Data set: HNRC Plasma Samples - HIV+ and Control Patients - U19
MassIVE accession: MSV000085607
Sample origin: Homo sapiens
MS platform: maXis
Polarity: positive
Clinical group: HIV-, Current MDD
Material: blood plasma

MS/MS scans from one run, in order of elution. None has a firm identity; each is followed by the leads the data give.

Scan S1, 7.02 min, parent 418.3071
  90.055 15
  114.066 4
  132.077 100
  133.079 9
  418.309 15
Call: Tentative formulas, best first: C24H40N3O3+ (72% of fragment height). Top candidate: [M+H]+ of C24H39N3O3. If C24H40N3O3+: peaks explained: 132.077 C4H10N3O2+, 114.066 C4H8N3O+, 90.055 C3H8NO2+.

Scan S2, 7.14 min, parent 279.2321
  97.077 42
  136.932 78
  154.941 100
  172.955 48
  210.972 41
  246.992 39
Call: Reads as inorganic or metal-containing ion.

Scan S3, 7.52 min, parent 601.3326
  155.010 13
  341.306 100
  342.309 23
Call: Probably LPI 18:0, C27H53O12P, as [M+H]+.
Annotated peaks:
  341.306 C21H41O3+
  155.010 C3H8O5P+

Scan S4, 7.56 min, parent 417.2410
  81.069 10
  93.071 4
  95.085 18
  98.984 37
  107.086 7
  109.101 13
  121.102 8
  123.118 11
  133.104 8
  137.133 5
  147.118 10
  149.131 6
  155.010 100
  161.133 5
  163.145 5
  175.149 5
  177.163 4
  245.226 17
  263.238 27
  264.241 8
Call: Ion formula probably C21H38O6P+.
Chance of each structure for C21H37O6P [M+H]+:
  CPA(18:2(9Z,12Z)/0:0), CCCCCC=CCC=CCCCCCCCC(=O)OCC1COP(=O)(O)O1: 0.43
  other: 0.57
Annotated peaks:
  263.238 C18H31O+
  245.226 C18H29+
  177.163 C13H21+
  161.133 C12H17+
  155.010 C3H8O5P+
  147.118 C11H15+
  137.133 C10H17+
  123.118 C9H15+
  121.102 C9H13+
  109.101 C8H13+
  107.086 C8H11+
  98.984 H4O4P+
  95.085 C7H11+
  81.069 C6H9+

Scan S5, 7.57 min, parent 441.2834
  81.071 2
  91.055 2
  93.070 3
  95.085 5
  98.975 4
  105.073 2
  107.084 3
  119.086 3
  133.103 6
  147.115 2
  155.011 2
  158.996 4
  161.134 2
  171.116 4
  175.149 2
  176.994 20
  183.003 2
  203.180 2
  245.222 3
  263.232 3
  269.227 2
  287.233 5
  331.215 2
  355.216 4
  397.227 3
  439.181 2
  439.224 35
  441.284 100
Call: By mass alone: 171.116 C13H15+, 95.085 C7H11+, 93.070 C7H9+, 91.055 C7H7+.

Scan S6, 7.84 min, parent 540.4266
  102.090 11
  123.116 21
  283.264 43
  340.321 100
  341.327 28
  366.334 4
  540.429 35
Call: Likely formula C31H57NO6 ([M+H]+, ion C31H58NO6+).
Chance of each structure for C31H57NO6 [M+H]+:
  CCCCCCCCCCCCCCCC(=O)OCCN1C(C)(C)CC(OC(=O)CCC(=O)O)CC1(C)C (in silico): 0.23
  other: 0.77
Annotated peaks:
  540.429 C31H58NO6+ precursor
  340.321 C21H42NO2+
  283.264 C18H35O2+
  123.116 C9H15+
  102.090 C5H12NO+

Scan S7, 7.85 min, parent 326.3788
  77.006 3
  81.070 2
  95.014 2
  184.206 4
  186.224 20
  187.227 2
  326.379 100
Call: Ion formula C22H48N+; adduct and structure open. This scan alone may not settle the call.

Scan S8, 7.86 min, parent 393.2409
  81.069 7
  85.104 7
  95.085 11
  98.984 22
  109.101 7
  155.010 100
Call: Ion formula C19H38O6P+; adduct and structure open. Class: Glycerophospholipids.
Annotated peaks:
  155.010 C3H8O5P+
  109.101 C8H13+
  98.984 H4O4P+
  95.085 C7H11+

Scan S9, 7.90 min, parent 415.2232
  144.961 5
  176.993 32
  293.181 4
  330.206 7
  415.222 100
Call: [M+Na]+ of C19H37O6P; a weak lead is CPA(16:0/0:0), CCCCCCCCCCCCCCCC(=O)OCC1COP(=O)(O)O1 or something close to it.
Chance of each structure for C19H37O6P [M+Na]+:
  CPA(16:0/0:0), CCCCCCCCCCCCCCCC(=O)OCC1COP(=O)(O)O1: 0.66
  other: 0.34
Annotated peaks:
  415.222 C19H37NaO6P+ precursor
  176.993 C3H7NaO5P+

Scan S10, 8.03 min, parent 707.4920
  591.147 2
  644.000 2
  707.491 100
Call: Ion formula probably C35H72NaO12+. This ion alone may not settle the call.

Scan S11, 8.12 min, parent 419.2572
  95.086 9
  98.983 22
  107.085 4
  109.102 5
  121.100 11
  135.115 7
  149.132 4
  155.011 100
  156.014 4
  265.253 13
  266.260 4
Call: Ion formula C21H40O6P+; adduct and structure open.
Annotated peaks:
  265.253 C18H33O+
  155.011 C3H8O5P+
  149.132 C11H17+
  121.100 C9H13+
  107.085 C8H11+
  95.086 C7H11+

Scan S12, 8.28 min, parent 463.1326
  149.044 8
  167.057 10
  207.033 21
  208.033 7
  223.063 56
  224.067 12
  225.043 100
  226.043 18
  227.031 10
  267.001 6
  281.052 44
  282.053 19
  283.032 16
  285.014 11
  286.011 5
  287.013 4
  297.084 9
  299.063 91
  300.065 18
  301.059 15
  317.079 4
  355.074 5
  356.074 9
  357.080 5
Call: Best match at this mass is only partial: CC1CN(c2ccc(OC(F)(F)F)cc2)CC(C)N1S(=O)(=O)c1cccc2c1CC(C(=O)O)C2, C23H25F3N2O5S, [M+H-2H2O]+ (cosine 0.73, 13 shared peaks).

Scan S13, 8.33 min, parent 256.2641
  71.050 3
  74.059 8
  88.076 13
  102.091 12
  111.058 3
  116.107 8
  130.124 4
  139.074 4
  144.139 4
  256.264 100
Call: [M+H]+ of C16H33NO; probably amylamine-C11:0, CCCCCCCCCCC(=O)NCCCCC or a near isomer.
Annotated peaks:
  256.264 C16H34NO+ precursor
  144.139 C8H18NO+
  116.107 C6H14NO+
  102.091 C5H12NO+
  88.076 C4H10NO+
  74.059 C3H8NO+

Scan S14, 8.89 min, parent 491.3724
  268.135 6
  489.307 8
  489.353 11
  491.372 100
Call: Ion formula probably C28H52NaO5+. This scan alone may not settle the call.

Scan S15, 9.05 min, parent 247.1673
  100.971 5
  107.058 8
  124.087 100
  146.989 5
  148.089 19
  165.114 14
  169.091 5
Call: Ion formula C12H19N6+; adduct and structure open. This scan alone may not settle the call.
Annotated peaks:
  165.114 C8H13N4+ (loss of C4H6N2)
  124.087 C6H10N3+

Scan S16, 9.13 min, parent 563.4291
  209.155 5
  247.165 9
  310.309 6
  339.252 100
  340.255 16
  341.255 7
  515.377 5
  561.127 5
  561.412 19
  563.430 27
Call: Likely formula C32H60O6 ([M+Na]+, ion C32H60NaO6+). This scan alone may not settle the call.

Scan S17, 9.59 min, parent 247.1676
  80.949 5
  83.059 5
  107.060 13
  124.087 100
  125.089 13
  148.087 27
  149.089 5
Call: Ion formula probably C12H19N6+.
Annotated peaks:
  148.087 C8H10N3+ (loss of C4H9N3)
  124.087 C6H10N3+
  107.060 C6H7N2+

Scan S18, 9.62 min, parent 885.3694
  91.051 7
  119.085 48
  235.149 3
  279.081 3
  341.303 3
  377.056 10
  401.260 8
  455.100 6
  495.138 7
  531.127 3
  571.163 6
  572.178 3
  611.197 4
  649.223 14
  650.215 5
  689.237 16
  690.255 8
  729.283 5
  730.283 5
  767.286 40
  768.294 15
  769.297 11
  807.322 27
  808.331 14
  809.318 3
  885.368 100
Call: [M+H]+ of C53H58O8P2; best candidate, uncertain: CC(C)(c1ccccc1)c1ccc(OP2(=O)OCC3(CO2)COP(=O)(Oc2ccc(C(C)(C)c4ccccc4)cc2C(C)(C)c2ccccc2)OC3)c(C(C)(C)c2ccccc2)c1.
Chance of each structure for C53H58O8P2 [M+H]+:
  CC(C)(c1ccccc1)c1ccc(OP2(=O)OCC3(CO2)COP(=O)(Oc2ccc(C(C)(C)c4ccccc4)cc2C(C)(C)c2ccccc2)OC3)c(C(C)(C)c2ccccc2)c1: 0.53
  other: 0.47
Annotated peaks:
  885.368 C53H59O8P2+ precursor
  809.318 C50H51O6P2+ (loss of C3H8O2)
  808.331 C47H54O8P2+•
  807.322 C47H53O8P2+ (loss of C6H6)
  769.297 C51H47O3P2+
  767.286 C51H45O3P2+
  690.255 C45H39O5P+•
  571.163 C29H33O8P2+
  531.127 C33H25O3P2+
  377.056 C14H19O8P2+
  279.081 C21H11O+
  235.149 C18H19+
  119.085 C9H11+

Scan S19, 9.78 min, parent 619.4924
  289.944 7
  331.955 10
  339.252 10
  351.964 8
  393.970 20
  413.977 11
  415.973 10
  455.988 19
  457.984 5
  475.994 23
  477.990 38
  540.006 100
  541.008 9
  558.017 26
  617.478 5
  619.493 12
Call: Ion formula probably C36H68NaO6+. This ion alone may not settle the call. Much of the strong signal is not assigned to this ion.
